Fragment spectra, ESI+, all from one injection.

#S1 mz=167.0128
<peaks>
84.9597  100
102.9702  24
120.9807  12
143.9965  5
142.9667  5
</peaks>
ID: Likely inorganic or metal-containing ion. (p = 0.80). RT = 164 s

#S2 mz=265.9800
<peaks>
223.9705  100 <C9H7BrNO+ loss of C2H2O>
117.0572  30 <C8H7N+•>
143.0728  22 <C10H9N+•>
265.9810  12 <C11H9BrNO2+ precursor>
248.1635  7
242.2032  6
169.1137  5
218.0225  5
197.1264  5
74.0884  4
</peaks>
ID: C11H9BrNO2+; most likely C11H8BrNO2 as [M+H]+. No structure assigned. (p = 0.71). RT = 166 s

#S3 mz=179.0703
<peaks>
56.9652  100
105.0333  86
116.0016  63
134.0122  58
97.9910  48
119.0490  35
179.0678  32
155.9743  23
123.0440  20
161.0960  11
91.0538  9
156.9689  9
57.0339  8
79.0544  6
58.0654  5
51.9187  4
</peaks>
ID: Ion formula probably C10H11O3+. The call may need more than this one scan. Some main peaks are unassigned, so the spectrum may be mixed. RT = 167 s

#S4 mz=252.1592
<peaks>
252.1592  100 <C14H22NO3+ precursor>
234.1487  56 <C14H20NO2+ loss of H2O>
171.9842  5
210.1393  4
67.9996  4
77.0700  4
</peaks>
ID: C14H22NO3+; most likely C14H21NO3 as [M+H]+. No structure assigned. (p = 0.75). RT = 168 s.
Chance of each structure for C14H21NO3 [M+H]+: (2,3-dimethoxyphenyl)-piperidin-4-ylmethanol, COc1cccc(C(O)C2CCNCC2)c1OC, p=33%; something else, p=67%

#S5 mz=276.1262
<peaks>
276.1259  100 <C12H22NO4S+ precursor>
212.1101  40 <C11H18NOS+ loss of CH2O2 + H2O>
230.1208  34 <C11H20NO2S+ loss of CH2O2>
97.0106  30 <C5H5S+>
132.0108  27 <C4H6NO2S+>
154.1225  23 <C9H16NO+>
172.1329  20 <C9H18NO2+>
93.0698  19 <C7H9+>
258.1154  17 <C12H20NO3S+ loss of H2O>
86.0058  16 <C3H4NS+>
109.1010  16 <C8H13+>
137.0958  15 <C9H13O+>
86.9899  14 <C3H3OS+>
67.0546  8 <C5H7+>
195.0828  8 <C11H15OS+ loss of CH7NO3>
259.0990  7 <C12H19O4S+ loss of NH3>
135.0801  6 <C9H11O+>
97.0646  5 <C6H9O+>
151.0578  5 <C9H11S+>
177.0728  5 <C11H13S+ loss of CH9NO4>
79.0543  4 <C6H7+>
69.0701  4 <C5H9+>
</peaks>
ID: [M+H]+ of C12H21NO4S; best candidate, uncertain: 2-(7-carboxyheptyl)-1,3-thiazolidine-4-carboxylic acid, O=C(O)CCCCCCCC1NC(C(=O)O)CS1. Likely class: Carboxylic acids and derivatives. (p = 0.67). RT = 169 s.
Chance of each structure for C12H21NO4S [M+H]+: 2-(7-carboxyheptyl)-1,3-thiazolidine-4-carboxylic acid, O=C(O)CCCCCCCC1NC(C(=O)O)CS1, p=67%; something else, p=33%

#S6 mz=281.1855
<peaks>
69.0450  100 <C3H5N2+>
281.1853  97 <C15H25N2O3+ precursor>
</peaks>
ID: C15H25N2O3+; most likely C15H24N2O3 as [M+H]+. No structure assigned. A better scan would help confirm this. (p = 0.80). RT = 170 s

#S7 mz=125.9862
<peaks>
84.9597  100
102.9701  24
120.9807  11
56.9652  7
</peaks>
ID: Reads as calcium adduct ion (CaC3H4NO2+). (p = 0.65). RT = 172 s

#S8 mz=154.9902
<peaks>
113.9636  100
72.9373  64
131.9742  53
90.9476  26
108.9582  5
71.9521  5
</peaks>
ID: Likely inorganic or metal-containing ion. (p = 0.80). RT = 173 s

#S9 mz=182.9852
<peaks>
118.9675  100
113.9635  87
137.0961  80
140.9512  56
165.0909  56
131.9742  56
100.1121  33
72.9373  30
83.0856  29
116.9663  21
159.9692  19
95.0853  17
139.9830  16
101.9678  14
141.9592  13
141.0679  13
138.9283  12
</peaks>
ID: Likely inorganic or metal-containing ion. (p = 0.65). RT = 175 s

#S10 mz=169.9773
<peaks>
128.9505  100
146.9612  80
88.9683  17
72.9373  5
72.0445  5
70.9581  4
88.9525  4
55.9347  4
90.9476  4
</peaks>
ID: Likely inorganic or metal-containing ion. (p = 0.80). RT = 175 s

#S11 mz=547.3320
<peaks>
89.0597  100 <C4H9O2+ from *CCOCCO>
133.0859  54 <C6H13O3+ from *CCOCCOCCO>
177.1120  10 <C8H17O4+ from *CCOCCOCCOCCO>
241.9210  6
530.8789  6
159.9693  6
75.0876  6
169.1844  6
68.9451  4
</peaks>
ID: Likely dodecaethylene glycol, OCCOCCOCCOCCOCCOCCOCCOCCOCCOCCOCCOCCO (C24H50O13, [M+H]+). Likely class: Organooxygen compounds. (p = 0.82). RT = 177 s.
Chance of each structure for C24H50O13 [M+H]+: dodecaethylene glycol, OCCOCCOCCOCCOCCOCCOCCOCCOCCOCCOCCOCCO, p=82%; something else, p=18%

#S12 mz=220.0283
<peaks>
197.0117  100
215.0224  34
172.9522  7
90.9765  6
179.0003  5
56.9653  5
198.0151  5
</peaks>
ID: Likely metal adduct ion. (p = 0.87). RT = 178 s

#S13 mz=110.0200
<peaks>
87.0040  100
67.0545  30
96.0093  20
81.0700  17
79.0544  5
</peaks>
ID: Formula: undetermined. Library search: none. RT = 184 s

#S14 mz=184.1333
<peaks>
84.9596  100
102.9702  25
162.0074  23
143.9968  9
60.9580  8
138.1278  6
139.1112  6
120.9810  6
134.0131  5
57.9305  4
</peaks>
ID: Ion formula probably C10H18NO2+. Some main peaks are unassigned, so the spectrum may be mixed. RT = 186 s

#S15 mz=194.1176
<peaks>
194.1173  100 <C11H16NO2+ precursor>
135.0439  64 <C8H7O2+ loss of C3H9N>
58.0655  20 <C3H8N+>
71.9521  16
130.9888  7
107.0493  4 <C7H7O+ loss of C4H9NO>
111.9682  4
112.9782  3
136.0473  3
</peaks>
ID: C11H16NO2+; most likely C11H16NO2 as [M]+. No structure assigned. (p = 0.81). RT = 187 s.
Chance of each structure for C11H16NO2 [M]+: (4-carboxyphenyl)methyl-trimethylazanium, C[N+](C)(C)Cc1ccc(C(=O)O)cc1, p=48%; (3-carboxyphenyl)methyl-trimethylazanium, C[N+](C)(C)Cc1cccc(C(=O)O)c1, p=3%; something else, p=49%

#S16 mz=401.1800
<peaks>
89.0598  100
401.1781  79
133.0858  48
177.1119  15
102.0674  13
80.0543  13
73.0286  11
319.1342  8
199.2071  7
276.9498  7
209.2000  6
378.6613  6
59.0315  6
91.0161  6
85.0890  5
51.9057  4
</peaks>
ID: Small ions: 133.0858 C6H13O3+, 89.0598 C4H9O2+, 73.0286 C3H5O2+. Commonly read as 133.0858 (polyethylene glycol unit), 89.0598 (polyethylene glycol unit), though other structures fit. Tentative formulas, best first: C19H29O9+, score 0.45. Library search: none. RT = 196 s

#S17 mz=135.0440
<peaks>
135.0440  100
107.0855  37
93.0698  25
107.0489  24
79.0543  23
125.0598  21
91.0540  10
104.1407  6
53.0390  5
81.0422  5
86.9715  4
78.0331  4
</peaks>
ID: The ion is C8H7O2+. RT = 197 s

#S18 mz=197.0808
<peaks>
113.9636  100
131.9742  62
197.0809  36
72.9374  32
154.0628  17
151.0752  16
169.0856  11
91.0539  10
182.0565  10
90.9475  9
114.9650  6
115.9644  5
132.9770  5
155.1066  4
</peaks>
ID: C10H13O4+; most likely C10H12O4 as [M+H]+. No structure assigned. Some main peaks are unassigned, so the spectrum may be mixed. RT = 198 s

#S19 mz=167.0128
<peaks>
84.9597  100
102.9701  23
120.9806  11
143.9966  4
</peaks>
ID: Likely inorganic or metal-containing ion. (p = 0.80). RT = 202 s

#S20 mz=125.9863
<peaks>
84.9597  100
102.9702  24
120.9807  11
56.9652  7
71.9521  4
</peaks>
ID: Reads as calcium adduct ion (CaC3H4NO2+). (p = 0.65). RT = 203 s

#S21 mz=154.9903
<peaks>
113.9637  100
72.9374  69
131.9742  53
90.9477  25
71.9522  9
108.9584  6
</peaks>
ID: Likely inorganic or metal-containing ion. (p = 0.80). RT = 210 s

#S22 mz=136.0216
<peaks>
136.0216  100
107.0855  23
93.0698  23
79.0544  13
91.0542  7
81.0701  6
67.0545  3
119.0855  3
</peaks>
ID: Ion formula probably C7H6NS+. RT = 211 s

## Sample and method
Organism: Homo sapiens
Instrument: Q Exactive
Material: blood plasma
Extract: methanol-water (4:1)
Clinical group: sleep deprivation
Time: Visit1
Method: C18 positive mode Q Exactive
Sampling clock time: 17:20
Title: ONR Primary - Human-Plasma
Tags: GNPS, metabolomics, sleep, humans
MassIVE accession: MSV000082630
